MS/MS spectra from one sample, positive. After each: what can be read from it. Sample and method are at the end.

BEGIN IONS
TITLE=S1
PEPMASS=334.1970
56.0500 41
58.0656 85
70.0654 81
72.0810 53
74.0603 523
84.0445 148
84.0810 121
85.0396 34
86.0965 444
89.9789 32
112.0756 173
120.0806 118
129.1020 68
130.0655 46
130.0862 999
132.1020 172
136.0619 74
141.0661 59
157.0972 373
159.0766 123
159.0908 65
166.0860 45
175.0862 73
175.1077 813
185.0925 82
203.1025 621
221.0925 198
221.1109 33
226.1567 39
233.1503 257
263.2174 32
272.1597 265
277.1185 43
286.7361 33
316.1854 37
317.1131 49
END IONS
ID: [M+H]+ of C14H27N3O6; a weak lead is Thr-Thr-Leu, CC(C)CC(NC(=O)C(NC(=O)C(N)C(C)O)C(C)O)C(=O)O or something close to it. Class: Polypeptides. Estimated probability 0.51. Retention 1.0 min.
Ranked candidates for C14H27N3O6 [M+H]+: 0.15 Thr-Thr-Leu, CC(C)CC(NC(=O)C(NC(=O)C(N)C(C)O)C(C)O)C(=O)O | 0.11 Thr-Thr-Ile, CCC(C)C(NC(=O)C(NC(=O)C(N)C(C)O)C(C)O)C(=O)O | 0.74 not listed
Peak assignments: 56.0500: C3H6N+ | 58.0656: C3H8N+ | 70.0654: C4H8N+ | 72.0810: C4H10N+ | 74.0603: C3H8NO+ | 84.0445: C4H6NO+ | 84.0810: C5H10N+ | 86.0965: C5H12N+ | 112.0756: C6H10NO+ | 120.0806: C8H10N+ | 129.1020: C6H13N2O+ | 130.0655: C9H8N+ | 130.0862: C6H12NO2+ | 132.1020: C6H14NO2+ | 141.0661: C6H9N2O2+ | 157.0972: C7H13N2O2+ | 159.0766: C6H11N2O3+ | 159.0908: C10H11N2+ | 166.0860: C9H12NO2+ | 175.0862: C10H11N2O+ | 175.1077: C7H15N2O3+ | 185.0925: C8H13N2O3+ | 203.1025: C8H15N2O4+ | 221.0925: C11H13N2O3+ | 233.1503: C10H21N2O4+ | 272.1597: C12H22N3O4+ (loss of C2H6O2)

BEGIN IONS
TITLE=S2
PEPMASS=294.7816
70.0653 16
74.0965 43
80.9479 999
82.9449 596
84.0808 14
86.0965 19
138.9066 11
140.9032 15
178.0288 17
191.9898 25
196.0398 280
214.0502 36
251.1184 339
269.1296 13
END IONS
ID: Reads as inorganic or metal-containing ion. Estimated probability 0.80. Retention 0.4 min.

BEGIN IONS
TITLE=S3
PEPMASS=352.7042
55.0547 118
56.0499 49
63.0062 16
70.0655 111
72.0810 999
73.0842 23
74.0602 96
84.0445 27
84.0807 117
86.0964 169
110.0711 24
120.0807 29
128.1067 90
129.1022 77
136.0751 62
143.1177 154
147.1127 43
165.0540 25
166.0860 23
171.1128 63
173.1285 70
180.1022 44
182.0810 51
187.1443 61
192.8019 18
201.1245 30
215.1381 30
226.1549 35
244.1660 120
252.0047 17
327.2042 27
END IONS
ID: Small ions: 143.1177 C7H15N2O+, 136.0751 C8H10NO+, 129.1022 C6H13N2O+, 128.1067 C7H14NO+, 86.0964 C5H12N+, 84.0807 C5H10N+, 74.0602 C3H8NO+, 72.0810 C4H10N+, 70.0655 C4H8N+, 55.0547 C4H7+. Commonly read as 86.0964 (leucine or isoleucine immonium), though other structures fit. Retention 1.2 min.

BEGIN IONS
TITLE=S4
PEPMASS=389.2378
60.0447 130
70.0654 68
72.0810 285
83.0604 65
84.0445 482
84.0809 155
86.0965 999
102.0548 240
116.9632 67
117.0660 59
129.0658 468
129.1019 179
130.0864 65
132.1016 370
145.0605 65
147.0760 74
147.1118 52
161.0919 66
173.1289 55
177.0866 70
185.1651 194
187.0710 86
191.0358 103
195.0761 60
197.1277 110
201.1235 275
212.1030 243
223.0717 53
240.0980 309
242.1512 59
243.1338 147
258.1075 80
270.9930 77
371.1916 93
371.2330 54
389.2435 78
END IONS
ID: Best ion formula, uncertain: C17H33N4O6+. A better scan would help confirm this. Estimated probability 0.54. Retention 1.0 min.
Peak assignments: 60.0447: C2H6NO+ | 70.0654: C4H8N+ | 72.0810: C4H10N+ | 83.0604: C4H7N2+ | 84.0445: C4H6NO+ | 84.0809: C5H10N+ | 86.0965: C5H12N+ | 102.0548: C4H8NO2+ | 117.0660: C4H9N2O2+ | 129.0658: C5H9N2O2+ | 129.1019: C6H13N2O+ | 130.0864: C6H12NO2+ | 132.1016: C6H14NO2+ | 145.0605: C5H9N2O3+ | 147.0760: C5H11N2O3+ | 147.1118: C6H15N2O2+ | 161.0919: C6H13N2O3+ | 173.1289: C8H17N2O2+ | 177.0866: C6H13N2O4+ | 185.1651: C10H21N2O+ | 187.0710: C7H11N2O4+ | 195.0761: C9H11N2O3+ | 197.1277: C10H17N2O2+ | 201.1235: C9H17N2O3+ | 212.1030: C9H14N3O3+ | 240.0980: C12H16O5+• | 243.1338: C11H19N2O4+ | 258.1075: C10H16N3O5+ | 389.2435: precursor

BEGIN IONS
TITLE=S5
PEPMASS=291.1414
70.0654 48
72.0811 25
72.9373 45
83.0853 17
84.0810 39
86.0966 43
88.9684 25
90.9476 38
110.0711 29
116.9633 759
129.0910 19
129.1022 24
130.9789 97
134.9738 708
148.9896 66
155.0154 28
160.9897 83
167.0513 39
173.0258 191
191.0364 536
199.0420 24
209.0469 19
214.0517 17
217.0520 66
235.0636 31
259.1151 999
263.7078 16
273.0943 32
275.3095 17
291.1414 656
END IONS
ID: Reads as iron adduct ion (FeC16H27O+). Estimated probability 0.69. Retention 1.1 min.

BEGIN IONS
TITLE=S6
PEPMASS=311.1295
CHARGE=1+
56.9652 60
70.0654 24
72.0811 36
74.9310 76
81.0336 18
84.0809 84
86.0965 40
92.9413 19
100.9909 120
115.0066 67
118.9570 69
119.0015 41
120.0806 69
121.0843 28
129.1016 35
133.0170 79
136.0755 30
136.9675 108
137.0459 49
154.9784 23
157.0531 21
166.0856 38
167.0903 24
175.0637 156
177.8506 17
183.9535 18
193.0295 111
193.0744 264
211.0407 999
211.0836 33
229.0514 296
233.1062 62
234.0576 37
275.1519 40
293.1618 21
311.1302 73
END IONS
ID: Reads as calcium adduct ion (CaC12H28O4Cl+). Estimated probability 0.53. Retention 1.0 min.

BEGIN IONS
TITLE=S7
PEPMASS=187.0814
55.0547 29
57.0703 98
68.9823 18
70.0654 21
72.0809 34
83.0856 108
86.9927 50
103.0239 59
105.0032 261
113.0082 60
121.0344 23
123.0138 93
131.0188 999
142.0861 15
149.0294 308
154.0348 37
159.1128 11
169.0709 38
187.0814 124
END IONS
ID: Neutral losses: C4H8 to 131.0188. Retention 1.0 min.

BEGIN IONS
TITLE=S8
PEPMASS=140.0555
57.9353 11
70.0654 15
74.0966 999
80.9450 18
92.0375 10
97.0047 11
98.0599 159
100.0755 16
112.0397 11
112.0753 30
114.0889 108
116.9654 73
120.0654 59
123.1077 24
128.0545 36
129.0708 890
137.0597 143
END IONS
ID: Unknown. Retention 0.6 min.

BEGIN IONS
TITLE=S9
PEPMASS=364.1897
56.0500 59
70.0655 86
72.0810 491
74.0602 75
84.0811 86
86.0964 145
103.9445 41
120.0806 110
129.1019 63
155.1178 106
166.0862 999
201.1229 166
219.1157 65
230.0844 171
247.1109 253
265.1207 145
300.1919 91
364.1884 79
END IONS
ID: C15H30N3O5S+; most likely C15H29N3O5S as [M+H]+. No structure assigned. Estimated probability 0.74. Retention 1.3 min.
Ranked candidates for C15H29N3O5S [M+H]+: 0.18 CC(C)C(N)C(=O)NC(CCS(C)=O)C(=O)NC(C(=O)O)C(C)C (in silico) | 0.82 not listed
Peak assignments: 56.0500: C3H6N+ | 70.0655: C4H8N+ | 72.0810: C4H10N+ | 74.0602: C3H8NO+ | 84.0811: C5H10N+ | 86.0964: C5H12N+ | 120.0806: C8H10N+ | 129.1019: C6H13N2O+ | 155.1178: C8H15N2O+ | 166.0862: C9H12NO2+ | 201.1229: C9H17N2O3+ | 219.1157: C9H19N2O2S+ | 230.0844: C10H16NO3S+ | 247.1109: C10H19N2O3S+ | 265.1207: C10H21N2O4S+ (loss of C5H9NO) | 300.1919: C14H26N3O4+ (loss of CH4OS) | 364.1884: precursor

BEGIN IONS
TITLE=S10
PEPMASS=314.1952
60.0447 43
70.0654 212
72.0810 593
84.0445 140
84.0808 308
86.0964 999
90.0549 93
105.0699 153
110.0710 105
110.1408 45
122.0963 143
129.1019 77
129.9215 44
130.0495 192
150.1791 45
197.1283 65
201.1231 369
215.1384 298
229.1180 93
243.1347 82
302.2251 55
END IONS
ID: Small ions: 130.0495 C5H8NO3+, 129.1019 C6H13N2O+, 122.0963 C8H12N+, 110.0710 C5H8N3+, 105.0699 C8H9+, 90.0549 C3H8NO2+, 86.0964 C5H12N+, 84.0808 C5H10N+, 84.0445 C4H6NO+, 72.0810 C4H10N+, 70.0654 C4H8N+. Commonly read as 86.0964 (leucine or isoleucine immonium), 84.0808 (lysine or pipecolate immonium), 70.0654 (proline immonium), though other structures fit. Retention 0.7 min.

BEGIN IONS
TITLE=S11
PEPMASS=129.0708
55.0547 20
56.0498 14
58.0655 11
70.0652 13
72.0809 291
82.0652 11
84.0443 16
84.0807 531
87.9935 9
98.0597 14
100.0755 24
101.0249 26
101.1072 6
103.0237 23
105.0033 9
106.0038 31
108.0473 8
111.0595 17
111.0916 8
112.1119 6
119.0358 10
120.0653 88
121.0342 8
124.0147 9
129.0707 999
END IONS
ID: Unassigned. Retention 0.6 min.

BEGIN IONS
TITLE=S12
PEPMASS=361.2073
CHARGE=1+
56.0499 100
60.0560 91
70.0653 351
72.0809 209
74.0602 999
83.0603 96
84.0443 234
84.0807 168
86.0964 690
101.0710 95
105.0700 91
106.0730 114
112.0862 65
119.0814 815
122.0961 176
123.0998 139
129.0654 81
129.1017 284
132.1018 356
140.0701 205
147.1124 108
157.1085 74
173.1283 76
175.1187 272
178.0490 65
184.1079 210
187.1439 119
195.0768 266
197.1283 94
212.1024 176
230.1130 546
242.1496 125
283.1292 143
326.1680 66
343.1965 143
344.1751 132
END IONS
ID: Neutral losses: H2O to 343.1965. Candidate ion formulas, none certain: C15H29N4O6+ 0.67. The first would be C15H28N4O6 as [M+H]+. Under C15H29N4O6+: main product ions: 343.1965 C15H27N4O5+, 283.1292 C13H19N2O5+, 242.1496 C11H20N3O3+, 230.1130 C9H16N3O4+, 212.1024 C9H14N3O3+, 197.1283 C10H17N2O2+, 195.0768 C9H11N2O3+, 187.1439 C9H19N2O2+, 184.1079 C8H14N3O2+, 178.0490 C9H8NO3+, 175.1187 C6H15N4O2+, 173.1283 C8H17N2O2+, 157.1085 C6H13N4O+, 147.1124 C6H15N2O2+, 140.0701 C7H10NO2+, 132.1018 C6H14NO2+, 129.1017 C6H13N2O+, 129.0654 C5H9N2O2+, 122.0961 C8H12N+, 119.0814 C4H11N2O2+, 112.0862 C5H10N3+, 105.0700 C8H9+, 101.0710 C4H9N2O+, 86.0964 C5H12N+, 84.0807 C5H10N+, 84.0443 C4H6NO+, 83.0603 C4H7N2+, 74.0602 C3H8NO+, 72.0809 C4H10N+, 70.0653 C4H8N+, 56.0499 C3H6N+. Retention 0.8 min.

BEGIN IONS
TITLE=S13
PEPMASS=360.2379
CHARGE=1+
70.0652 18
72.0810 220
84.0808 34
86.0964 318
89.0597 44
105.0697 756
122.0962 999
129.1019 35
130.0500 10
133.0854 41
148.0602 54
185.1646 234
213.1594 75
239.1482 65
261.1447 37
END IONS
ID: Best ion formula, uncertain: C18H34NO6+. Estimated probability 0.78. Retention 0.7 min.
Peak assignments: 89.0597: C4H9O2+ | 105.0697: C8H9+ | 133.0854: C6H13O3+ | 239.1482: C10H23O6+

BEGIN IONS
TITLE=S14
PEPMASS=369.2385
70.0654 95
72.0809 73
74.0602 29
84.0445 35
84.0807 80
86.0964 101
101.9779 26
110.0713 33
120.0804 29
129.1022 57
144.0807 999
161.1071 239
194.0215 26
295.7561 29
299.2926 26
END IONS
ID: Candidate ion formulas, none certain: C19H33N2O5+ 0.55. The first would be C19H32N2O5 as [M+H]+. Under C19H33N2O5+: fragment formulas: 161.1071 C10H13N2+, 144.0807 C10H10N+, 129.1022 C6H13N2O+, 86.0964 C5H12N+, 84.0807 C5H10N+, 72.0809 C4H10N+, 70.0654 C4H8N+. Retention 1.2 min.

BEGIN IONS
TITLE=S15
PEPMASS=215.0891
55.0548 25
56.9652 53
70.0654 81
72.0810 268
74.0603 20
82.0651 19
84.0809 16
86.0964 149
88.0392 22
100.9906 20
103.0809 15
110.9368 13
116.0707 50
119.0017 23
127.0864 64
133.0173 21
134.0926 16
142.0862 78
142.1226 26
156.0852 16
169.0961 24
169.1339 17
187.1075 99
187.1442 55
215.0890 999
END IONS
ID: Small ions: 142.0862 C7H12NO2+, 84.0809 C5H10N+, 82.0651 C5H8N+, 74.0603 C3H8NO+, 72.0810 C4H10N+, 70.0654 C4H8N+. Commonly read as 70.0654 (proline immonium), though other structures fit. Retention 1.0 min.

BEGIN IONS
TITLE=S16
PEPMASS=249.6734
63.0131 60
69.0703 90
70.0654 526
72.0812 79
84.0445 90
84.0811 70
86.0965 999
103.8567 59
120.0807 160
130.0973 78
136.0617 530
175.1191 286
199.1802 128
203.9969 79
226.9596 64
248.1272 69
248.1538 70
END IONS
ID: No confident match or formula. Retention 0.9 min.

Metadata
Source given for the study: environmental samples
Instrument: Q Exactive
Preparation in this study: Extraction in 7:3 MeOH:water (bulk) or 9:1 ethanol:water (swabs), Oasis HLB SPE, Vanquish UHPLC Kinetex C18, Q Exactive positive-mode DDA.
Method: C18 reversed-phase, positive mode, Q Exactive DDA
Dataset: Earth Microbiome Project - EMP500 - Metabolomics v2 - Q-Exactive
